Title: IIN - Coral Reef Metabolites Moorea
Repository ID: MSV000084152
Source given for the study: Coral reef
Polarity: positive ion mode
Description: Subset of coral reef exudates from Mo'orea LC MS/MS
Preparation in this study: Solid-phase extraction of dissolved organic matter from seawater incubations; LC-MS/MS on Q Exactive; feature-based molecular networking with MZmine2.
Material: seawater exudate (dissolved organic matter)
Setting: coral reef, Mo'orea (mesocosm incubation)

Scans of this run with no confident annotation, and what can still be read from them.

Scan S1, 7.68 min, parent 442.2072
(227.108, 41) C15H15O2+
(245.117, 37) C15H17O3+
(255.103, 45)
(269.117, 42)
(273.113, 42)
(287.128, 64)
(297.112, 36) C18H17O4+
(297.149, 33) C19H21O3+
(301.107, 34)
(301.144, 46) C18H21O4+
(315.122, 68) C18H19O5+
(315.159, 42) C19H23O4+
(329.138, 49) C19H21O5+
(329.175, 33) C20H25O4+
(333.133, 64) C18H21O6+
(343.118, 34) C19H19O6+
(347.149, 81) C19H23O6+
(351.144, 38) C18H23O7+
(357.132, 32)
(361.128, 48) C19H21O7+
(365.160, 52) C19H25O7+
(375.144, 79) C20H23O7+
(375.182, 40)
(379.176, 36) C20H27O7+
(393.153, 100)
(407.163, 58)
(407.209, 44)
(425.177, 36)
ID: C21H32NO9+; most likely C21H28O9 as [M+NH4]+. No structure assigned.

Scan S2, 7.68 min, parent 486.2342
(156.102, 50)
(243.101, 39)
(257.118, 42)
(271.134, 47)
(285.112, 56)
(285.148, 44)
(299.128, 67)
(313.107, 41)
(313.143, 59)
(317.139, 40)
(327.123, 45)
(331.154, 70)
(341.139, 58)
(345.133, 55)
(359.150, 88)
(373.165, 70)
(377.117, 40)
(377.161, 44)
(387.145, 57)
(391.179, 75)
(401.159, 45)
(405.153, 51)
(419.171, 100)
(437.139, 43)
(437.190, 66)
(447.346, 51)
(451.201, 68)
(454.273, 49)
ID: Composition C23H36NO10+; not identified further.

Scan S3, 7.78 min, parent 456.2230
(131.070, 33) C6H11O3+
(192.138, 33) C12H18NO+
(227.108, 33)
(241.123, 46) C16H17O2+
(255.102, 34)
(269.117, 48)
(273.112, 36)
(283.133, 40)
(287.127, 45)
(301.143, 61)
(311.127, 35) C19H19O4+
(315.122, 40)
(315.159, 48) C19H23O4+
(319.153, 36)
(329.138, 54) C19H21O5+
(329.175, 34) C20H25O4+
(343.154, 48) C20H23O5+
(347.149, 65) C19H23O6+
(357.134, 39) C20H21O6+
(361.164, 79) C20H25O6+
(365.159, 36) C19H25O7+
(375.145, 43) C20H23O7+
(379.178, 45)
(389.160, 91) C21H25O7+
(407.173, 100)
(421.185, 87) C22H29O8+
(439.203, 34)
(447.349, 37)
ID: Composition C22H34NO9+; not identified further.

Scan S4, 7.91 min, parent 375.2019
(91.076, 3)
(111.008, 5) C5H3O3+
(115.075, 2)
(129.018, 10) C5H5O4+
(139.003, 57)
(145.101, 2)
(157.013, 100) C6H5O5+
(175.024, 8) C6H7O6+
(177.092, 2)
(183.065, 2)
(185.081, 5) C9H13O4+
(211.060, 4)
(213.076, 17) C10H13O5+
(269.155, 2)
(297.148, 3)
(343.155, 2)
ID: C18H31O8+; most likely C18H30O8 as [M+H]+. No structure assigned.

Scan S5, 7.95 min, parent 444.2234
(215.107, 41) C14H15O2+
(243.102, 37) C15H15O3+
(257.117, 54)
(271.133, 38)
(272.083, 44)
(275.092, 35)
(275.128, 49)
(285.112, 51)
(289.108, 44)
(289.139, 46)
(299.128, 45) C18H19O4+
(303.123, 37)
(317.139, 82) C18H21O5+
(331.155, 38) C19H23O5+
(335.112, 46)
(335.150, 67) C18H23O6+
(344.141, 48)
(345.134, 50) C19H21O6+
(349.166, 54) C19H25O6+
(353.161, 35) C18H25O7+
(359.149, 36) C20H23O6+
(363.145, 53) C19H23O7+
(367.179, 34)
(372.135, 100)
(377.160, 62) C20H25O7+
(395.132, 57)
(395.175, 86)
(409.186, 45) C21H29O8+
ID: C21H34NO9+; most likely C21H30O9 as [M+NH4]+. No structure assigned.

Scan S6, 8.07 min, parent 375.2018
(91.075, 9) C4H11O2+
(111.008, 6) C5H3O3+
(129.018, 3)
(139.003, 69)
(157.013, 100) C6H5O5+
(175.024, 9) C6H7O6+
(211.060, 6)
(213.076, 18) C10H13O5+
(267.122, 3)
(285.133, 7) C14H21O6+
ID: C18H31O8+; most likely C18H30O8 as [M+H]+. No structure assigned.

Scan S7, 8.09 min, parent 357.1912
(111.008, 7) C5H3O3+
(119.086, 8) C9H11+
(135.081, 8) C9H11O+
(139.003, 63)
(157.013, 100) C6H5O5+
(159.080, 9) C11H11O+
(161.096, 7) C11H13O+
(163.076, 9) C10H11O2+
(173.096, 10) C12H13O+
(175.023, 8) C6H7O6+
(177.091, 13) C11H13O2+
(187.076, 10) C12H11O2+
(189.091, 7) C12H13O2+
(191.070, 9) C11H11O3+
(191.106, 9) C12H15O2+
(205.086, 14)
(211.060, 32) C10H11O5+
(213.075, 10) C10H13O5+
(215.107, 8)
(219.101, 9)
(229.123, 7) C15H17O2+
(233.081, 12)
(233.117, 8)
(237.108, 8)
(247.096, 8)
(247.134, 9) C15H19O3+
(265.107, 12)
(267.123, 20) C14H19O5+
ID: C18H29O7+; most likely C18H28O7 as [M+H]+. No structure assigned.

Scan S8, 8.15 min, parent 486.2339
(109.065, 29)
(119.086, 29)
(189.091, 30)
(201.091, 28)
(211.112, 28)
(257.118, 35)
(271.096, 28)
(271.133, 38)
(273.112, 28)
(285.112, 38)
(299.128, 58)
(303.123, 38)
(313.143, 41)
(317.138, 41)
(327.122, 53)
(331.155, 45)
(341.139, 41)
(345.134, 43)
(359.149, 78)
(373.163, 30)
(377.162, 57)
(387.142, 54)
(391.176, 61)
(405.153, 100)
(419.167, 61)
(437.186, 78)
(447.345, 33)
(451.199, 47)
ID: C23H36NO10+; most likely C23H32O10 as [M+NH4]+. No structure assigned.

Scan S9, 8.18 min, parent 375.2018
(91.075, 4) C4H11O2+
(111.008, 4)
(139.003, 52)
(157.013, 100) C6H5O5+
(175.024, 9) C6H7O6+
(211.060, 3)
(213.076, 16) C10H13O5+
(269.153, 2)
(285.133, 4)
(297.147, 2)
(315.159, 2)
(343.153, 3)
ID: C18H31O8+; most likely C18H30O8 as [M+H]+. No structure assigned.

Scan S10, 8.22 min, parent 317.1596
(107.086, 2)
(111.008, 2)
(115.075, 58) C6H11O2+
(119.086, 3)
(121.101, 2)
(129.018, 100) C5H5O4+
(133.101, 2)
(139.003, 3)
(157.013, 2)
(157.101, 2)
(161.096, 4) C11H13O+
(169.101, 2)
(171.029, 4)
(173.096, 2)
(183.117, 3)
(185.081, 14) C9H13O4+
(197.097, 3)
(197.133, 2)
(211.114, 2)
(211.148, 2)
(243.139, 2)
(257.116, 3)
(257.154, 4)
(271.170, 2)
(299.163, 5)
ID: Best ion formula, uncertain: C15H25O7+.

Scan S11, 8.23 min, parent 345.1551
(81.070, 5) C6H9+
(93.070, 6) C7H9+
(115.075, 67) C6H11O2+
(119.086, 8) C9H11+
(129.018, 100) C5H5O4+
(133.101, 6) C10H13+
(135.080, 6) C9H11O+
(139.003, 6)
(147.080, 6) C10H11O+
(157.013, 12) C6H5O5+
(157.101, 7) C12H13+
(175.076, 6) C11H11O2+
(185.081, 34) C9H13O4+
(189.091, 6) C12H13O2+
(193.086, 8) C11H13O3+
(197.134, 6) C15H17+
(203.091, 8) C9H15O5+
(203.107, 6) C13H15O2+
(207.102, 6) C12H15O3+
(211.113, 6) C15H15O+
(221.081, 6)
(225.129, 8)
(239.144, 6)
(257.154, 6)
(267.142, 6)
(285.151, 7)
(313.142, 6)
(327.159, 8)
ID: Best ion formula, uncertain: C16H25O8+.

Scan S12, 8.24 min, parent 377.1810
(101.023, 10) C4H5O3+
(111.008, 4)
(115.075, 46) C6H11O2+
(119.034, 8) C4H7O4+
(129.018, 100) C5H5O4+
(139.003, 13)
(143.034, 59) C6H7O4+
(153.018, 3)
(157.013, 10) C6H5O5+
(171.029, 15) C7H7O5+
(185.081, 61) C9H13O4+
(217.107, 8) C10H17O5+
(231.050, 2)
ID: [M+H]+ of C17H28O9; a weak lead is CCCCOC(=O)CC(O)(CC(=O)OCCCC)C(=O)OCC(=O)OC or something close to it. Class: Carboxylic acids and derivatives.

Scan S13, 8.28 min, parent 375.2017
(107.085, 2)
(111.008, 5) C5H3O3+
(119.086, 2)
(129.019, 3)
(139.003, 65)
(157.013, 100) C6H5O5+
(175.024, 9) C6H7O6+
(211.060, 8)
(213.076, 16) C10H13O5+
(241.123, 2)
(255.102, 2)
(255.140, 2)
(267.123, 4)
(285.133, 5) C14H21O6+
(297.148, 4)
(315.158, 3)
(329.174, 3)
(343.136, 6)
(357.194, 3)
ID: C18H31O8+; most likely C18H30O8 as [M+H]+. No structure assigned.

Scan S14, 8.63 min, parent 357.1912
(95.086, 11) C7H11+
(105.070, 11) C8H9+
(107.086, 11) C8H11+
(109.065, 10) C7H9O+
(113.024, 14) C5H5O3+
(119.086, 13) C9H11+
(121.102, 12) C9H13+
(131.086, 10) C10H11+
(139.003, 73)
(157.013, 100) C6H5O5+
(159.081, 15) C11H11O+
(159.117, 11) C12H15+
(163.076, 12) C10H11O2+
(173.097, 14) C12H13O+
(177.091, 12) C11H13O2+
(187.112, 14) C13H15O+
(191.107, 10) C12H15O2+
(205.086, 16)
(205.123, 10) C13H17O2+
(211.060, 48) C10H11O5+
(215.107, 13)
(219.101, 13)
(219.138, 11) C14H19O2+
(233.081, 11)
(247.133, 16) C15H19O3+
(267.123, 15) C14H19O5+
(275.128, 10) C16H19O4+
(308.157, 10)
ID: C18H29O7+; most likely C18H28O7 as [M+H]+. No structure assigned.

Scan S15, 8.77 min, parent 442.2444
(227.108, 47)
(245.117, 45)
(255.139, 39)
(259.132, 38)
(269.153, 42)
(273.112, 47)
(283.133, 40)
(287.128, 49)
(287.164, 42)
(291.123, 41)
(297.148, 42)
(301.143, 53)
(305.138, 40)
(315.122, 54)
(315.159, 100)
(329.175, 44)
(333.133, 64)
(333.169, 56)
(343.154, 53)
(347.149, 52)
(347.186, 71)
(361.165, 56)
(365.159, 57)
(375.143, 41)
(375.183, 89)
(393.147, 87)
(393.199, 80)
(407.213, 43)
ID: C22H36NO8+; most likely C22H32O8 as [M+NH4]+. No structure assigned.

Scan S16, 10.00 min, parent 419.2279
(115.075, 100) C6H11O2+
(129.018, 50) C5H5O4+
(139.003, 7)
(157.013, 15) C6H5O5+
(183.065, 4) C9H11O4+
(185.081, 24) C9H13O4+
(217.035, 3)
ID: [M+H]+ of C20H34O9; a weak lead is CCCCOC(=O)COC(=O)CC(O)(CC(=O)OCCCC)C(=O)OCCCC or something close to it.

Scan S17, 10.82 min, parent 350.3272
(81.070, 3)
(83.086, 2)
(85.101, 59) C6H13+
(89.060, 68)
(95.086, 4)
(97.101, 3)
(99.117, 5) C7H15+
(107.070, 5) C4H11O3+
(109.101, 3)
(111.117, 3)
(113.133, 4)
(123.117, 2)
(127.148, 2)
(133.086, 23)
(151.097, 100) C6H15O4+
(185.154, 6) C11H21O2+
(273.221, 3)
(309.225, 30)
(333.300, 27) C19H41O4+
ID: [M+NH4]+ of C19H40O4; a weak lead is 2-[2-(2-tridecoxyethoxy)ethoxy]ethanol, CCCCCCCCCCCCCOCCOCCOCCO or something close to it. Class: Organooxygen compounds.
Ranked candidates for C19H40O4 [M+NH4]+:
- 2-[2-(2-tridecoxyethoxy)ethoxy]ethanol, CCCCCCCCCCCCCOCCOCCOCCO, p=0.56
- other, p=0.44

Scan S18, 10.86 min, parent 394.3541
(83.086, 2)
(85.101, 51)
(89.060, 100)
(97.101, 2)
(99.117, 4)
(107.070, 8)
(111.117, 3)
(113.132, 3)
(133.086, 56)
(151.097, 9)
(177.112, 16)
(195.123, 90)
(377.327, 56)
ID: Neutral losses: NH3 to 377.327. Low-mass fragments fit 151.097 C6H15O4+, 133.086 C6H13O3+, 107.070 C4H11O3+, 89.060 C4H9O2+, 85.101 C6H13+. No formula scored well. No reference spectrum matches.

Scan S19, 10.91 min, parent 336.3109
(85.101, 16) C6H13+
(89.060, 100)
(97.101, 2)
(99.117, 2)
(107.070, 5) C4H11O3+
(133.086, 28)
(151.097, 63) C6H15O4+
(257.248, 2)
(319.284, 18) C18H39O4+
ID: Likely Triethylene Glycol Monododecyl Ether, CCCCCCCCCCCCOCCOCCOCCO or a close isomer (C18H38O4, [M+NH4]+).
Ranked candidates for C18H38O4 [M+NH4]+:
- Triethylene Glycol Monododecyl Ether, CCCCCCCCCCCCOCCOCCOCCO, p=0.72
- 2-[2-[2-(10-methylundecoxy)ethoxy]ethoxy]ethanol, CC(C)CCCCCCCCCOCCOCCOCCO, p=0.06
- 2-[2-[2-(3-methylundecoxy)ethoxy]ethoxy]ethanol, CCCCCCCCC(C)CCOCCOCCOCCO, p=0.05
- 2-[2-[2-(9-methylundecoxy)ethoxy]ethoxy]ethanol, CCC(C)CCCCCCCCOCCOCCOCCO, p=0.04
- 2-[2-[2-(5-methylundecoxy)ethoxy]ethoxy]ethanol, CCCCCCC(C)CCCCOCCOCCOCCO, p=0.03
- other, p=0.10
